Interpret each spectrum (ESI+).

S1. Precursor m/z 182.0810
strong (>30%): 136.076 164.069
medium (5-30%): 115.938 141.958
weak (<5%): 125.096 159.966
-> Ion formula C9H12NO3+; adduct and structure open. This scan alone may not settle the call. Observed at 135 s.

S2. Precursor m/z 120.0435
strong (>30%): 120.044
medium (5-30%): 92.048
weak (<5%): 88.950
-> Ion formula C7H6NO+; adduct and structure open. This scan alone may not settle the call. Observed at 125 s.

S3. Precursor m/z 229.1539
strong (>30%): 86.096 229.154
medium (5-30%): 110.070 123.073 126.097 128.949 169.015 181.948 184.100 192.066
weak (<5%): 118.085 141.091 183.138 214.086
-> C11H21N2O3+; most likely C11H20N2O3 as [M+H]+. No structure assigned. This scan alone may not settle the call. Estimated probability 0.80. Observed at 82 s.
Peak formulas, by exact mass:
  229.154 C11H21N2O3+ (precursor)
  141.091 C8H13O2+ (C3H8N2O lost)
  86.096 C5H12N+
Candidates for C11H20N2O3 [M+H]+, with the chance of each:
  Leucylproline, CC(C)CC(N)C(=O)N1CCCC1C(=O)O 0.10
  H-Ile-Pro-OH, CCC(C)C(N)C(=O)N1CCCC1C(=O)O 0.04
  something else 0.86

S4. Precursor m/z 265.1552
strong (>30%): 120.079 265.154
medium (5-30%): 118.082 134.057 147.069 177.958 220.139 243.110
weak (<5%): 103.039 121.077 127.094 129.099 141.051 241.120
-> C14H21N2O3+; most likely C14H20N2O3 as [M+H]+. No structure assigned. Observed at 126 s.

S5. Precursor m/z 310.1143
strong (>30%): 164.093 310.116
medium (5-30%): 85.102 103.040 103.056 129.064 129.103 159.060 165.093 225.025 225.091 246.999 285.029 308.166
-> Tentative composition C12H16N5O5+. Estimated probability 0.58. Observed at 117 s.
Peak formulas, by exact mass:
  310.116 C12H16N5O5+ (precursor)
  225.025 C7H5N4O5+ (C5H11N lost)
  164.093 C7H10N5+
  129.103 C6H13N2O+
  85.102 C6H13+
Candidates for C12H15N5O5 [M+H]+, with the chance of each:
  CN(C)c1ncnc2c1ncn2C1OC(C(=O)O)C(O)C1O 0.12
  CCNc1ncnc2c1ncn2C1OC(C(=O)O)C(O)C1O (in silico) 0.05
  something else 0.83

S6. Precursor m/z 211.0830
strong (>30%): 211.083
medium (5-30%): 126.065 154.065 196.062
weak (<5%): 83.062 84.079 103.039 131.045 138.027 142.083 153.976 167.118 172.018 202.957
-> Ion formula C8H11N4O3+; adduct and structure open. Observed at 116 s.

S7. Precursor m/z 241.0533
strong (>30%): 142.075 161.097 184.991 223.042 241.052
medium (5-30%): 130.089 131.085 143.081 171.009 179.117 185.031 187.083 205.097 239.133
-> Neutral losses: H2O to 223.042, C4H8 to 184.991, SO3 to 161.097. By mass alone: 131.085 C10H11+. Observed at 134 s.

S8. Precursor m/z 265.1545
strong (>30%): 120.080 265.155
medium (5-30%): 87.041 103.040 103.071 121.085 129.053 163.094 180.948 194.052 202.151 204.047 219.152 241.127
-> C14H21N2O3+; most likely C14H20N2O3 as [M+H]+. No structure assigned. This scan alone may not settle the call. Estimated probability 0.88. Observed at 127 s.
Peak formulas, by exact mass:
  265.155 C14H21N2O3+ (precursor)
  120.080 C8H10N+
Candidates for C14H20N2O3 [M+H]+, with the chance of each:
  Phenylalanylvaline, CC(C)C(NC(=O)C(N)Cc1ccccc1)C(=O)O 0.17
  something else 0.83

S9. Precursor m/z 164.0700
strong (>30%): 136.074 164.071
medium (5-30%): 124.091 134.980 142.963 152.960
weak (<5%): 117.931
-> Ion formula C9H10NO2+; adduct and structure open. This scan alone may not settle the call. Observed at 116 s.

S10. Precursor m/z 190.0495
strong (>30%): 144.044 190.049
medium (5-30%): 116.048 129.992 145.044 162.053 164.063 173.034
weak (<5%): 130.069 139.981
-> Ion formula C10H8NO3+; adduct and structure open. This scan alone may not settle the call. Observed at 108 s.

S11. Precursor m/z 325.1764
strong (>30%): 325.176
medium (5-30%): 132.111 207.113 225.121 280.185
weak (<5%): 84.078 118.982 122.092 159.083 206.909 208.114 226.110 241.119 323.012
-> Tentative composition C16H25N2O5+. This scan alone may not settle the call. Observed at 133 s.

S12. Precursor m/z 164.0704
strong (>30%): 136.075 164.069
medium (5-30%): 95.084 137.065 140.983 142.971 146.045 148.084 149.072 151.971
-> Ion formula C9H10NO2+; adduct and structure open. This scan alone may not settle the call. Observed at 119 s.

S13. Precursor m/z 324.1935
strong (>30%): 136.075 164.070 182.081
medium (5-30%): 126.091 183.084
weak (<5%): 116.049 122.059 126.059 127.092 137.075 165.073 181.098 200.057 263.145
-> Tentative composition C16H26N3O4+. Estimated probability 0.76. Observed at 117 s.
Peak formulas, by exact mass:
  182.081 C9H12NO3+
  164.070 C9H10NO2+
  136.075 C8H10NO+
  126.091 C7H12NO+

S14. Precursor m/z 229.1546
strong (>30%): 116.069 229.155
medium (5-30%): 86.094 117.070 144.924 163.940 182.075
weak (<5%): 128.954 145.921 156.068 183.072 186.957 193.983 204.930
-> Ion formula C11H21N2O3+; adduct and structure open. This scan alone may not settle the call. Observed at 109 s.

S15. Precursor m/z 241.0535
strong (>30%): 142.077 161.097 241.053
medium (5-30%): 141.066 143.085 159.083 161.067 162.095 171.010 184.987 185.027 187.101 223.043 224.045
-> Neutral losses: H2O to 223.043, SO3 to 161.097. By mass alone: 143.085 C11H11+. Observed at 135 s.

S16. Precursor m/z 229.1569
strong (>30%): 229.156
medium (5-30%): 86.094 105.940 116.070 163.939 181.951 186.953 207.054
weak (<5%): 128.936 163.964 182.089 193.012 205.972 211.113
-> Unknown. Observed at 83 s.

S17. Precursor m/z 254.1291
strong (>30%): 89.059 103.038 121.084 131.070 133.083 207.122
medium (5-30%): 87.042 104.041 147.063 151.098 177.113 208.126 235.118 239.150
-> Unknown. Observed at 109 s.

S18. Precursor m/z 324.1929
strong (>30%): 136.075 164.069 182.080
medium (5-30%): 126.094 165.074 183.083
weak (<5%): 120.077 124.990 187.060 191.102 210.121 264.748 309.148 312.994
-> Tentative composition C16H26N3O4+. Estimated probability 0.76. Observed at 116 s.
Peak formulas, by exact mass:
  182.080 C9H12NO3+
  164.069 C9H10NO2+
  136.075 C8H10NO+
  120.077 C3H10N3O2+

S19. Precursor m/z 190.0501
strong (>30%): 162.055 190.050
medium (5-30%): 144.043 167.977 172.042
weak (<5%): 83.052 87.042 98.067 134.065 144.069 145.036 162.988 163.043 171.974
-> C10H8NO3+; most likely C10H7NO3 as [M+H]+. No structure assigned. This scan alone may not settle the call. Estimated probability 0.92. Observed at 109 s.
Peak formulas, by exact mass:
  190.050 C10H8NO3+ (precursor)
  162.055 C9H8NO2+ (CO lost)
  144.043 C9H6NO+ (CH2O2 lost)
Candidates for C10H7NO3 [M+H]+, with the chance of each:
  Kynurenic acid, O=C(O)c1cc(=O)c2ccccc2[nH]1 0.28
  8-hydroxy-2-quinolinecarboxylic acid, O=C(O)c1ccc2cccc(O)c2n1 0.08
  something else 0.64

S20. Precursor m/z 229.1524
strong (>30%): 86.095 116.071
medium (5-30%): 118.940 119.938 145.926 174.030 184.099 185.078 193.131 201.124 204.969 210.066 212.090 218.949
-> Neutral losses: 2 H2O to 193.131. Observed at 103 s.

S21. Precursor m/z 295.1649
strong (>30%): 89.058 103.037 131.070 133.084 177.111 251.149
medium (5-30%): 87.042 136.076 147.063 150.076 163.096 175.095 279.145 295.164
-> Ion formula C15H23N2O4+; adduct and structure open. This scan alone may not settle the call. Much of the strong signal is not assigned to this ion. Observed at 127 s.

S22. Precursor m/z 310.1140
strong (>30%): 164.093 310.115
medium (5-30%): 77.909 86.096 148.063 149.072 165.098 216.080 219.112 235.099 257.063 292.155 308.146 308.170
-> By mass alone: 86.096 C5H12N+. Observed at 119 s.

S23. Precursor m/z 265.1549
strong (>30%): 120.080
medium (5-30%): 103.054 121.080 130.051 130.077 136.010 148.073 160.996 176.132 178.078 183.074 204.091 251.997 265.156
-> C14H21N2O3+; most likely C14H20N2O3 as [M+H]+. No structure assigned. Estimated probability 0.82. Observed at 125 s.
Peak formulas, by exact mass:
  265.156 C14H21N2O3+ (precursor)
  130.051 C5H8NO3+
  120.080 C8H10N+
  103.054 C8H7+

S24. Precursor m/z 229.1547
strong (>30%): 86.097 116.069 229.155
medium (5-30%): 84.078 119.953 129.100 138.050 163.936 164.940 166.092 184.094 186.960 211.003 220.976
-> C11H21N2O3+; most likely C11H20N2O3 as [M+H]+. No structure assigned. Observed at 106 s.

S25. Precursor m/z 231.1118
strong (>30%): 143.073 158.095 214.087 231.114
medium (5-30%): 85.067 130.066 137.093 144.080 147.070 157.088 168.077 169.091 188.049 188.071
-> Tentatively Tetrahydroharman-3-carboxylic acid, CC1NC(C(=O)O)Cc2c1[nH]c1ccccc21 (C13H14N2O2, [M+H]+). Likely class: Harmala alkaloids. Estimated probability 0.70. Observed at 133 s.
Peak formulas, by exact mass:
  231.114 C13H15N2O2+ (precursor)
  214.087 C13H12NO2+ (NH3 lost)
  188.071 C11H10NO2+ (C2H5N lost)
  158.095 C11H12N+ (C2H3NO2 lost)
  157.088 C11H11N+•
  144.080 C10H10N+ (C3H5NO2 lost)
  143.073 C10H9N+•
Candidates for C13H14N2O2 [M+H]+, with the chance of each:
  Tetrahydroharman-3-carboxylic acid, CC1NC(C(=O)O)Cc2c1[nH]c1ccccc21 0.70
  something else 0.30

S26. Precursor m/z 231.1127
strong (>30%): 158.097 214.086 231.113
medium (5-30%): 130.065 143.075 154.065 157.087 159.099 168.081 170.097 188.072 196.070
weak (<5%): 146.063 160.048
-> Likely Tetrahydroharman-3-carboxylic acid, CC1NC(C(=O)O)Cc2c1[nH]c1ccccc21 (C13H14N2O2, [M+H]+). Likely class: Harmala alkaloids. Estimated probability 0.72. Observed at 131 s.
Peak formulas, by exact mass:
  231.113 C13H15N2O2+ (precursor)
  214.086 C13H12NO2+ (NH3 lost)
  170.097 C12H12N+ (CH3NO2 lost)
  168.081 C12H10N+ (CH5NO2 lost)
  158.097 C11H12N+ (C2H3NO2 lost)
  154.065 C11H8N+ (C2H7NO2 lost)
  130.065 C9H8N+ indolylmethyl (quinolinium)
Candidates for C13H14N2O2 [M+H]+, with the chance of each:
  Tetrahydroharman-3-carboxylic acid, CC1NC(C(=O)O)Cc2c1[nH]c1ccccc21 0.72
  something else 0.28

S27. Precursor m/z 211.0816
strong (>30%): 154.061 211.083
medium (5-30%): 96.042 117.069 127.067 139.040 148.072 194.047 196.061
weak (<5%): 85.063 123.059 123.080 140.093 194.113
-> Tentatively 1,3,7-trimethyluric acid, Cn1c(=O)c2c(nc(O)n2C)n(C)c1=O or a related isomer (C8H10N4O3, [M+H]+). Likely class: Imidazopyrimidines. This scan alone may not settle the call. Estimated probability 0.55. Observed at 114 s.
Peak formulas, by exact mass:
  211.083 C8H11N4O3+ (precursor)
  154.061 C6H8N3O2+ (C2H3NO lost)
  123.080 C6H9N3+•
Candidates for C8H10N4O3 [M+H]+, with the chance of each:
  1,3,7-trimethyluric acid, Cn1c(=O)c2c(nc(O)n2C)n(C)c1=O 0.35
  1,3,9-trimethyluric acid, Cn1c(=O)c2[nH]c(=O)n(C)c2n(C)c1=O 0.10
  1,7,9-trimethyl-3H-purine-2,6,8-trione, Cn1c(=O)[nH]c2c(c1=O)n(C)c(=O)n2C 0.09
  something else 0.46

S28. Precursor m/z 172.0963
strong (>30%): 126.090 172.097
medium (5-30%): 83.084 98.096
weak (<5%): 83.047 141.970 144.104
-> Ion formula C8H14NO3+; adduct and structure open. This scan alone may not settle the call. Observed at 132 s.

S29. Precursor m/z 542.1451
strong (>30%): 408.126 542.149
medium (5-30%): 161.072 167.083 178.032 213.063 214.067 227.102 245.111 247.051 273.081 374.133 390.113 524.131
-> No annotation. Observed at 123 s.

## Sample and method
Organism or sample type: Homo sapiens
Mass spectrometer: maXis impact HD
Material: stool (fecal swab)
Method: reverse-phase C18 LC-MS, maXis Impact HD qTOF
Extract: 90% ethanol-water
Study: American Gut Phase 1 - Metabolomics
Tags: human, stool, fecal, metabolome
